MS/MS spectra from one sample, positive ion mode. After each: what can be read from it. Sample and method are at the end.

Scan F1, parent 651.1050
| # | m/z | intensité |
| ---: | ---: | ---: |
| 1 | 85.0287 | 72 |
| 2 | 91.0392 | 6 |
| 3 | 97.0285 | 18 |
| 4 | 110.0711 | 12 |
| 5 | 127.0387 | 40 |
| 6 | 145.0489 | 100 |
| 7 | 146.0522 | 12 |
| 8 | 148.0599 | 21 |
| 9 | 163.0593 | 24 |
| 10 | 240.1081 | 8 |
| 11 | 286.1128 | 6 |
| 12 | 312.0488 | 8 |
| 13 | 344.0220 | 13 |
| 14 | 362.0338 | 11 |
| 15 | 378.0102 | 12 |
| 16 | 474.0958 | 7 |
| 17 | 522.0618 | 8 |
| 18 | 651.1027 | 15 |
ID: By mass alone: 110.0711 C5H8N3+, 91.0392 C3H7O3+, 85.0287 C4H5O2+. No formula scored well. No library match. Observed at 3.1 min.

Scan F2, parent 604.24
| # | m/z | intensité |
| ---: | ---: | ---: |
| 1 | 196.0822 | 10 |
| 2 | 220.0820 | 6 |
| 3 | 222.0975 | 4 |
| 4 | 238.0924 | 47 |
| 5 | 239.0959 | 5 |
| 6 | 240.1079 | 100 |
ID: No formula scored well. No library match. Observed at 3.1 min.

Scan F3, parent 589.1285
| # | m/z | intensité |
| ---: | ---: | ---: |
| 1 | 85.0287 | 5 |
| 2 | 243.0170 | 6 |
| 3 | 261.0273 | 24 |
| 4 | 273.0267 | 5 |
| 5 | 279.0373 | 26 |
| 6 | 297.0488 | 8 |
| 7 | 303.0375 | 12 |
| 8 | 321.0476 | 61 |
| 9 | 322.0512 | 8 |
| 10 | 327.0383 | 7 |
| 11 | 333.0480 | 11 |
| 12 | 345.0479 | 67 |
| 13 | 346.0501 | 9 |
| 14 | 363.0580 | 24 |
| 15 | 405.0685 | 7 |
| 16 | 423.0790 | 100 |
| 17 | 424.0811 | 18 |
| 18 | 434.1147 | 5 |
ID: By mass alone: 85.0287 C4H5O2+. No formula scored well. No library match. Observed at 3.1 min.

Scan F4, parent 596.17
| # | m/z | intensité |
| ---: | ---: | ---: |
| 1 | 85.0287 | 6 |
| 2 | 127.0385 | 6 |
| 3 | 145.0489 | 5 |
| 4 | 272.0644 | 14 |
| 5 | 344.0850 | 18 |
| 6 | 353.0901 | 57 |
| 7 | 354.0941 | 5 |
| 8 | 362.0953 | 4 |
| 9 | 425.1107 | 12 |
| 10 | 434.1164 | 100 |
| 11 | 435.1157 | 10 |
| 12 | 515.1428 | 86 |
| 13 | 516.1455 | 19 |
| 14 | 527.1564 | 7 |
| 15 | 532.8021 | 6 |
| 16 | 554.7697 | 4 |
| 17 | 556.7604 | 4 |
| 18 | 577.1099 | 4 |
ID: By mass alone: 85.0287 C4H5O2+. No formula scored well. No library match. Observed at 3.2 min.

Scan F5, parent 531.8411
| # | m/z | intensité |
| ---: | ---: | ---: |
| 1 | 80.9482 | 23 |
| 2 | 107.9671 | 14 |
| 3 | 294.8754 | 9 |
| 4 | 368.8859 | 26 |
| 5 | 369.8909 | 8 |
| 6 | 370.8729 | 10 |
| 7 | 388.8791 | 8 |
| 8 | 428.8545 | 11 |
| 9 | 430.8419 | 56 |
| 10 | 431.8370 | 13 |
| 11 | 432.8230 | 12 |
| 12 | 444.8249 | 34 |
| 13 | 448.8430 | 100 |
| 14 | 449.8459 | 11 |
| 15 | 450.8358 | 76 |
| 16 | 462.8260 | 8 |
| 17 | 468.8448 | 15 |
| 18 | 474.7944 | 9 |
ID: Likely inorganic or metal-containing ion. Observed at 3.6 min.

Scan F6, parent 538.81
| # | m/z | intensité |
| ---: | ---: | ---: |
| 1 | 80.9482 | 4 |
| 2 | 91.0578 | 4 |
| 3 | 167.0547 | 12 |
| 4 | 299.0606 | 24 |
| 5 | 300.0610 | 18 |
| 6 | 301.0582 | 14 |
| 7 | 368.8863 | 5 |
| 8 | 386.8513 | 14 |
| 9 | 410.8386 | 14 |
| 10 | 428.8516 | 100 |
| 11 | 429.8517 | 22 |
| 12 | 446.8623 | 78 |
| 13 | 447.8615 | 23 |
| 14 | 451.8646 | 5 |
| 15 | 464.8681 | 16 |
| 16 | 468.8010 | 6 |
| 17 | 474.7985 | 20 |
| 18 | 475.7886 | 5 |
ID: Likely inorganic or metal-containing ion. Observed at 3.6 min.

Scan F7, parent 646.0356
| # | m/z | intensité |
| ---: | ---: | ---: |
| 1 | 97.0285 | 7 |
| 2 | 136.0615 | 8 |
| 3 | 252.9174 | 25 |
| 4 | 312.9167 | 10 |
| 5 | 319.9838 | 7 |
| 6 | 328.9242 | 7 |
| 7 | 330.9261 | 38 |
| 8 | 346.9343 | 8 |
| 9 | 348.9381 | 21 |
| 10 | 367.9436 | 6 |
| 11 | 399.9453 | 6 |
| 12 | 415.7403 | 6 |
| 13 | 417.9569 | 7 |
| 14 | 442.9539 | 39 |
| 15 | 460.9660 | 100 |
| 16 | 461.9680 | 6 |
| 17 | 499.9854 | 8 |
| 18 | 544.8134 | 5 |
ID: Likely inorganic or metal-containing ion. Observed at 3.8 min.

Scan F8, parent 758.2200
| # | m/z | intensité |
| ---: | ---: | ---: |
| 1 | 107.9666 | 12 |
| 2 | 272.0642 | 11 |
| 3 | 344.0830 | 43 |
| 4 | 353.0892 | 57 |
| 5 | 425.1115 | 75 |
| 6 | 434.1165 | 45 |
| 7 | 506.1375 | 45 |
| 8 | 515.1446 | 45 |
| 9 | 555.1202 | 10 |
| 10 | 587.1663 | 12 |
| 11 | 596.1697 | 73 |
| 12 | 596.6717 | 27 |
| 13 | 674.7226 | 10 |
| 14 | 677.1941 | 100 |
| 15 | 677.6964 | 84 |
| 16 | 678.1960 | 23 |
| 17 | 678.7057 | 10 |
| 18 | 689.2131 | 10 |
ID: No formula scored well. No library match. Observed at 3.8 min.

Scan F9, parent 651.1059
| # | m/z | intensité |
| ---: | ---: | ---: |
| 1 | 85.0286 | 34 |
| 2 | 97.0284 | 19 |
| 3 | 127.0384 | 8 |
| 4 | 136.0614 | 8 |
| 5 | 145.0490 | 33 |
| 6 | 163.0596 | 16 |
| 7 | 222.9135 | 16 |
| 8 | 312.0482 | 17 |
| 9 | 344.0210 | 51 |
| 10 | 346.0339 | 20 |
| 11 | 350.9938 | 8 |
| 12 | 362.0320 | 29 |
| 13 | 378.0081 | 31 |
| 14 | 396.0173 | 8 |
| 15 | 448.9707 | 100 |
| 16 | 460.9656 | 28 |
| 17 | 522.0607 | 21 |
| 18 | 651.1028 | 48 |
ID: By mass alone: 85.0286 C4H5O2+. No formula scored well. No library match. Observed at 3.9 min.

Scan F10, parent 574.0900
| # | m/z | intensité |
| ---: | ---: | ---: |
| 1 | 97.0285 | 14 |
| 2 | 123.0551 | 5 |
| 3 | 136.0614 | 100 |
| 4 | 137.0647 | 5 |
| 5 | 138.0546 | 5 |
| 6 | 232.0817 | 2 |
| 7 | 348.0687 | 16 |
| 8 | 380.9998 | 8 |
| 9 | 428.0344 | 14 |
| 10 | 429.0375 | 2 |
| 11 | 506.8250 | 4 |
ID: By mass alone: 97.0285 C5H5O2+. No formula scored well. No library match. Observed at 3.9 min.

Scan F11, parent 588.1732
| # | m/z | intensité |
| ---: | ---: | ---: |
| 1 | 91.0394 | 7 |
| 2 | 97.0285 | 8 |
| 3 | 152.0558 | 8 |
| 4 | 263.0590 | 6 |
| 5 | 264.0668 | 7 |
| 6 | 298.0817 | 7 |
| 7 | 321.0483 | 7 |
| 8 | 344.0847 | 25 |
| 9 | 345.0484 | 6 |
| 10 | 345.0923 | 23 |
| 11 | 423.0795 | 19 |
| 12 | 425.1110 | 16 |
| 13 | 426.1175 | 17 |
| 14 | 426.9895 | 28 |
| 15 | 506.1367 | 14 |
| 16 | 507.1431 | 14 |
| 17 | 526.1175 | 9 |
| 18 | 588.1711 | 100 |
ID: By mass alone: 97.0285 C5H5O2+, 91.0394 C3H7O3+. No formula scored well. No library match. Observed at 3.9 min.

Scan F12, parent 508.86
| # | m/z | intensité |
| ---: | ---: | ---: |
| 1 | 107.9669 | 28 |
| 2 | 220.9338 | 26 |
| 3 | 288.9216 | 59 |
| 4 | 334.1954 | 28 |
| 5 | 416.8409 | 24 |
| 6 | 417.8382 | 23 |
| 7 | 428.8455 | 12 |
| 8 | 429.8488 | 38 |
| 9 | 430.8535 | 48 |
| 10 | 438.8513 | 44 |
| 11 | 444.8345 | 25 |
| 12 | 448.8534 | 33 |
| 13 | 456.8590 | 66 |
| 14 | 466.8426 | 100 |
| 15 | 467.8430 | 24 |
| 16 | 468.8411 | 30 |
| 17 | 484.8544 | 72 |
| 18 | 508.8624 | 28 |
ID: Likely inorganic or metal-containing ion. Observed at 5.6 min.

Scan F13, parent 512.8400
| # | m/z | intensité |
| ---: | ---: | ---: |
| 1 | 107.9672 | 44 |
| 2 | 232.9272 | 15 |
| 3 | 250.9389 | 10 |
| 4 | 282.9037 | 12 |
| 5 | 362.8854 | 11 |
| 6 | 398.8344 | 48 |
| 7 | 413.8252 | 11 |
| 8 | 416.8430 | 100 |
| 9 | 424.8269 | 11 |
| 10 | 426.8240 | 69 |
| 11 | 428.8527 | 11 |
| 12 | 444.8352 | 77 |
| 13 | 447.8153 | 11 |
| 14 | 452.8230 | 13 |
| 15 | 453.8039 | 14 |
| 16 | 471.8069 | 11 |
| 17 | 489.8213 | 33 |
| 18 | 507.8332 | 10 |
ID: Likely inorganic or metal-containing ion. Observed at 6.0 min.

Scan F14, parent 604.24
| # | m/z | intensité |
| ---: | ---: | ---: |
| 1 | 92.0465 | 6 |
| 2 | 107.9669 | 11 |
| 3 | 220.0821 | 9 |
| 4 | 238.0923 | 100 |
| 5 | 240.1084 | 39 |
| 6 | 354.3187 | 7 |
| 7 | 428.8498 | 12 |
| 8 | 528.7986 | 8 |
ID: No formula scored well. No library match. Observed at 6.6 min.

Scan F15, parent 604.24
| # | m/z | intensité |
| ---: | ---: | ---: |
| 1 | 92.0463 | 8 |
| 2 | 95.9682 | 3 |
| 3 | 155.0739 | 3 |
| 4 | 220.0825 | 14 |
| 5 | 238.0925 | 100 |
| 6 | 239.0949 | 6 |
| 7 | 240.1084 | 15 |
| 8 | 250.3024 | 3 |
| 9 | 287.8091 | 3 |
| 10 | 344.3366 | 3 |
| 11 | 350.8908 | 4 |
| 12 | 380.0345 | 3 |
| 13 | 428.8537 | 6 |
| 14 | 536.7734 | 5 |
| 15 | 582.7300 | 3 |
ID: No formula scored well. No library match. Observed at 7.2 min.

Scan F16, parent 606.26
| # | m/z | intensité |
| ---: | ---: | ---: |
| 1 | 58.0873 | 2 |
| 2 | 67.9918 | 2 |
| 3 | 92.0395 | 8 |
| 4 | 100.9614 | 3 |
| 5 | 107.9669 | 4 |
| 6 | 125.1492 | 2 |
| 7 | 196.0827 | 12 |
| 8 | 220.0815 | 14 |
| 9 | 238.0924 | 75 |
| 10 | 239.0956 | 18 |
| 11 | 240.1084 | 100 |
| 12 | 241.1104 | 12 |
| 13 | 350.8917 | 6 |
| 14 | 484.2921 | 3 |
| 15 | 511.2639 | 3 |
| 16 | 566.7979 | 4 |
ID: No formula scored well. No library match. Observed at 7.4 min.

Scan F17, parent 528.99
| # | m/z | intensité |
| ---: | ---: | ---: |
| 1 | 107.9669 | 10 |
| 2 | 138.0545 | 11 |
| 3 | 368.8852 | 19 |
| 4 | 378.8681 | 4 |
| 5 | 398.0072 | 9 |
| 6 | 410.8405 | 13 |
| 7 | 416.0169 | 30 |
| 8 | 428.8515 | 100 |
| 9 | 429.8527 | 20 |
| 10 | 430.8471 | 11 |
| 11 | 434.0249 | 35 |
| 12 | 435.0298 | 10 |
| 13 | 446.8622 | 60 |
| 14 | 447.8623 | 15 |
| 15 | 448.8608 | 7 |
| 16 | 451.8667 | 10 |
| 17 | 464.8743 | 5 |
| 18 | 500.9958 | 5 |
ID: Likely inorganic or metal-containing ion. Observed at 7.5 min.

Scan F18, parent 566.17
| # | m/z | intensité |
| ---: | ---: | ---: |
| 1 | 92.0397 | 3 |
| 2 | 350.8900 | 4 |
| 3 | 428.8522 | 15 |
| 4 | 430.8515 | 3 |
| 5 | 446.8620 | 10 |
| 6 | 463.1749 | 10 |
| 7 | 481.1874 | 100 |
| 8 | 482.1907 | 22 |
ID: No formula scored well. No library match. Observed at 7.7 min.

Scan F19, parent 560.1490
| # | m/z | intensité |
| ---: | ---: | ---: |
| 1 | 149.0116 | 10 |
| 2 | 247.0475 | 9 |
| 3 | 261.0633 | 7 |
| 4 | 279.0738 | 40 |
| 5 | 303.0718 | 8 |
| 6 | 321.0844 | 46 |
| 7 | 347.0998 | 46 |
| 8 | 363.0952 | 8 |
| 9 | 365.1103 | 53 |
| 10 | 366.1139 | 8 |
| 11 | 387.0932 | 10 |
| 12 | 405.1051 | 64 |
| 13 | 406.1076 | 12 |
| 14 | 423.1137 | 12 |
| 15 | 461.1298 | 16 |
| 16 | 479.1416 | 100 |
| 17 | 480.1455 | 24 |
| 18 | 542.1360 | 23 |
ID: No formula scored well. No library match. Observed at 7.8 min.

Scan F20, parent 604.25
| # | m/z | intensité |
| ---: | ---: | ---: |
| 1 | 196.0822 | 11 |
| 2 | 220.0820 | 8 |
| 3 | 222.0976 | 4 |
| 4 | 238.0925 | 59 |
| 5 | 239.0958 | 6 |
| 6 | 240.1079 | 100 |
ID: No formula scored well. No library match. Observed at 7.8 min.

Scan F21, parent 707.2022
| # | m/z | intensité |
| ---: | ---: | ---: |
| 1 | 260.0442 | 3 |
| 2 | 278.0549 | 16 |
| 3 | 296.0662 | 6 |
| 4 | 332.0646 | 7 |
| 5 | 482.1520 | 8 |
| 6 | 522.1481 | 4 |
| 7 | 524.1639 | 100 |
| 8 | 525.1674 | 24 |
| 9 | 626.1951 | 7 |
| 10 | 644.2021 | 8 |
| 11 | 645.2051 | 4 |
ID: No formula scored well. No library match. Observed at 7.8 min.

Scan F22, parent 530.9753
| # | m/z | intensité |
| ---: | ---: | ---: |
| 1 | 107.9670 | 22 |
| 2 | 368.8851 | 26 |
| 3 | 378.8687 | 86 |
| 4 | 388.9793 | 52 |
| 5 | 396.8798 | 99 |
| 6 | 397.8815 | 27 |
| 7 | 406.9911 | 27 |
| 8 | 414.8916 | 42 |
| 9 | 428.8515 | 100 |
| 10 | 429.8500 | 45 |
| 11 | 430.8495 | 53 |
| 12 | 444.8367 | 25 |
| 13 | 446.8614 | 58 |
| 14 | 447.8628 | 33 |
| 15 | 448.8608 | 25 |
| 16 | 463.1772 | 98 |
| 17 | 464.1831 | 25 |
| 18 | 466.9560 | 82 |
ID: Likely inorganic or metal-containing ion. Observed at 8.0 min.

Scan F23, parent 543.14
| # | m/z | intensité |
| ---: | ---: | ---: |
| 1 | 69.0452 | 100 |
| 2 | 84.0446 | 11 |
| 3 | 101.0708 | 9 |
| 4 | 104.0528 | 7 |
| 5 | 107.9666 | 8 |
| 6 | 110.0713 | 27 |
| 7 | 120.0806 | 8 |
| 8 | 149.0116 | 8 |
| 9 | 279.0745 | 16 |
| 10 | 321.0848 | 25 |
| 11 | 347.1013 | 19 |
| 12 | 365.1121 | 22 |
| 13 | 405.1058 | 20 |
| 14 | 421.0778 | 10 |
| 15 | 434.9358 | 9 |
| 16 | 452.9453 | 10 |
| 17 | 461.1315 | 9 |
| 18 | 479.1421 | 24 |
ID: By mass alone: 120.0806 C8H10N+, 110.0713 C5H8N3+, 101.0708 C4H9N2O+, 84.0446 C4H6NO+, 69.0452 C3H5N2+. Commonly read as 110.0713 (histidine immonium), though other structures fit. No formula scored well. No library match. Observed at 8.3 min.

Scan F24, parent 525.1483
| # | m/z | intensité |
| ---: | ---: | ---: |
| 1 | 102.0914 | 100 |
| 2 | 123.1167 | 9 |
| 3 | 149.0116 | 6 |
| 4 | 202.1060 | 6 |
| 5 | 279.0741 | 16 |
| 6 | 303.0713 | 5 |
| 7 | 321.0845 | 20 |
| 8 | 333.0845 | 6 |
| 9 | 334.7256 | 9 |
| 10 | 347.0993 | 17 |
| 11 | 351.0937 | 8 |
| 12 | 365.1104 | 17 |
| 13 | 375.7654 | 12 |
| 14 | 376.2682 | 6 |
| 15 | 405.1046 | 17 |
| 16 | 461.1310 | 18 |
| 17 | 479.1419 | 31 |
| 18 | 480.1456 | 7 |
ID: By mass alone: 123.1167 C9H15+. No formula scored well. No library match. Observed at 8.3 min.

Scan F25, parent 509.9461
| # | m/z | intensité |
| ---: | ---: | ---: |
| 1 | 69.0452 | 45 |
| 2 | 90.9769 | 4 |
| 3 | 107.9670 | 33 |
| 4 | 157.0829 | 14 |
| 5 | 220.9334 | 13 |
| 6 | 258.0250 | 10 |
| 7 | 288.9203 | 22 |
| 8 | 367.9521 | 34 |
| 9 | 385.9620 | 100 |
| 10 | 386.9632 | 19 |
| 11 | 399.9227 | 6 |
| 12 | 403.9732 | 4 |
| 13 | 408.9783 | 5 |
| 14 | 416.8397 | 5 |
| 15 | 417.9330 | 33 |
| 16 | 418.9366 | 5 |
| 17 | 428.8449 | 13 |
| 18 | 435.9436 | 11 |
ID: Likely inorganic or metal-containing ion. Observed at 8.4 min.

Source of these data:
Sample origin: Nostoc punctiforme
MS platform: Q Exactive
Preparation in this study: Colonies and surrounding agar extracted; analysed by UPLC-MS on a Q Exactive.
Strain: ATCC 29133 (PCC 73102)
Genotype: wild type
Extract: colony and surrounding agar
Dataset: Nostoc punctiforme ATCC 29133
Accession: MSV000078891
